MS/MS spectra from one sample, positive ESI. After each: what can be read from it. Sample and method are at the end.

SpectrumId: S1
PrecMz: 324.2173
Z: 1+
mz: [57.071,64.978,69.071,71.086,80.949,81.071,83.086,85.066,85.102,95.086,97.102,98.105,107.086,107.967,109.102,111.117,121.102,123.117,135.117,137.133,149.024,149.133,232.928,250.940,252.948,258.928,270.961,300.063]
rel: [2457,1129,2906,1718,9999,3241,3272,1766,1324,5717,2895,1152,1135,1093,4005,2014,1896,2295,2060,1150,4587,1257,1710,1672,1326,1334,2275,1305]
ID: Ion formula probably C18H30NO4+. Estimated probability 0.60. RT 5.5 min.
Annotated peaks: 149.133 C11H17+ | 149.024 C8H5O3+ | 137.133 C10H17+ | 135.117 C10H15+ | 121.102 C9H13+ | 111.117 C8H15+ | 109.102 C8H13+ | 107.086 C8H11+ | 97.102 C7H13+ | 95.086 C7H11+ | 85.102 C6H13+ | 85.066 C5H9O+ | 83.086 C6H11+ | 81.071 C6H9+ | 71.086 C5H11+ | 69.071 C5H9+ | 57.071 C4H9+

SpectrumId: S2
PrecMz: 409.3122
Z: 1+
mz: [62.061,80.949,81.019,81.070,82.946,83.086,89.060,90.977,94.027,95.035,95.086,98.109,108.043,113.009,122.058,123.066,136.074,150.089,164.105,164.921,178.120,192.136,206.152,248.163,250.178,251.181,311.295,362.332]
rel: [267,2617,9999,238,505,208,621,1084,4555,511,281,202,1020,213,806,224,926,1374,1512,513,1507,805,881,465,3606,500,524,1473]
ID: Ion formula probably C28H41O2+. The call may need more than this one scan. Some main peaks are unassigned, so the spectrum may be mixed. RT 5.5 min.

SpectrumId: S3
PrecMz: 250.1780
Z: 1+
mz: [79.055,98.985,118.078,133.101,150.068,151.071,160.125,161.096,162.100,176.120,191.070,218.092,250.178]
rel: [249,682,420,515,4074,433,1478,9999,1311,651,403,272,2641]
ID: Composition C13H25NNaO2+; not identified further. This ion alone may not settle the call. Some main peaks are unassigned, so the spectrum may be mixed. RT 5.5 min.

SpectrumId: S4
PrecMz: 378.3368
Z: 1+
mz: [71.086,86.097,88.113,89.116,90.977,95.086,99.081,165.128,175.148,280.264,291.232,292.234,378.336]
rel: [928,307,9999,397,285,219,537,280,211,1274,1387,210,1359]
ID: C24H44NO2+; most likely C24H43NO2 as [M+H]+. No structure assigned. Likely class: Fatty Acyls. Estimated probability 0.82. RT 5.6 min.
Annotated peaks: 378.336 C24H44NO2+ (precursor) | 291.232 C19H31O2+ loss of C5H13N | 280.264 C18H34NO+ loss of C6H10O | 99.081 C6H11O+ | 88.113 C5H14N+ | 71.086 C5H11+

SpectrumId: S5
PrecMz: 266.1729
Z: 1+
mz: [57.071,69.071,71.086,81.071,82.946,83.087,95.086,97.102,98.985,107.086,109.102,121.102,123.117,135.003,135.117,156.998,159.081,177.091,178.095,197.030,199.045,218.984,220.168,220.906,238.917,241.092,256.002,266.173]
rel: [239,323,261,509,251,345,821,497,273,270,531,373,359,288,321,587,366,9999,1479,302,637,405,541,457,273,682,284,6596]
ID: Composition C13H25NNaO3+; not identified further. This ion alone may not settle the call. Some main peaks are unassigned, so the spectrum may be mixed. RT 5.6 min.

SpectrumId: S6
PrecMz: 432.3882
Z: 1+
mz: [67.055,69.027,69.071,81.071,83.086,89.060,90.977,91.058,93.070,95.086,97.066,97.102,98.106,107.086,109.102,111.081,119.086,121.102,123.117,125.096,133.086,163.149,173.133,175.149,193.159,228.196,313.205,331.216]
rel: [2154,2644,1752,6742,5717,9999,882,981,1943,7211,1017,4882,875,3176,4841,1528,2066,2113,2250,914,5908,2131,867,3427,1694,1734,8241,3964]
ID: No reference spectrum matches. Formula: undetermined. By mass alone: 173.133 C13H17+, 163.149 C12H19+, 133.086 C6H13O3+, 121.102 C9H13+, 119.086 C9H11+, 111.081 C7H11O+, 109.102 C8H13+, 107.086 C8H11+, 97.102 C7H13+, 97.066 C6H9O+, 95.086 C7H11+, 93.070 C7H9+, 89.060 C4H9O2+, 83.086 C6H11+, 81.071 C6H9+, 69.071 C5H9+, 67.055 C5H7+. RT 5.5 min.

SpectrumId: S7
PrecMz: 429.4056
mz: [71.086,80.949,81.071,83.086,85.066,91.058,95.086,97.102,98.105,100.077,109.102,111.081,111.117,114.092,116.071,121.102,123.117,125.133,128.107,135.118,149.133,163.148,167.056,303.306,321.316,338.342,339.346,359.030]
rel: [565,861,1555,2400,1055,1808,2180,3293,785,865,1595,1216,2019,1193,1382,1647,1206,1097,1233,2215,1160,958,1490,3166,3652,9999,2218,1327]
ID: Ion formula probably C25H53N2O3+. A better scan would help confirm this. Estimated probability 0.76. RT 5.5 min.
Annotated peaks: 338.342 C22H44NO+ loss of C3H9NO2 | 321.316 C22H41O+ | 303.306 C22H39+ | 163.148 C12H19+ | 149.133 C11H17+ | 135.118 C10H15+ | 128.107 C7H14NO+ | 125.133 C9H17+ | 121.102 C9H13+ | 116.071 C5H10NO2+ | 114.092 C6H12NO+ | 111.117 C8H15+ | 111.081 C7H11O+ | 109.102 C8H13+ | 100.077 C5H10NO+ | 97.102 C7H13+ | 95.086 C7H11+ | 85.066 C5H9O+ | 83.086 C6H11+ | 81.071 C6H9+ | 71.086 C5H11+

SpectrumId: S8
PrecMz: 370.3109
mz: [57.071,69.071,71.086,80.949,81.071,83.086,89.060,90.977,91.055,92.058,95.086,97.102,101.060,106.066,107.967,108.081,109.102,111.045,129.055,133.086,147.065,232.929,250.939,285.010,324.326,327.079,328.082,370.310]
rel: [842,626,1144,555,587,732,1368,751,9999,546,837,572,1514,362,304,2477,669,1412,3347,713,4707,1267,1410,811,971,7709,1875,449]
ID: Likely the lipid FA 18:2 amide of benzylamine (C25H39NO, [M+H]+). Some main peaks are unassigned, so the spectrum may be mixed. RT 5.6 min.

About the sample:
Mass spectrometer: Q Exactive Plus
Study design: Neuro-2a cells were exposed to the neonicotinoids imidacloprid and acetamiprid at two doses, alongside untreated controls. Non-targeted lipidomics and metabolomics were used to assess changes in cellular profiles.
Run type: pooled QC
Project: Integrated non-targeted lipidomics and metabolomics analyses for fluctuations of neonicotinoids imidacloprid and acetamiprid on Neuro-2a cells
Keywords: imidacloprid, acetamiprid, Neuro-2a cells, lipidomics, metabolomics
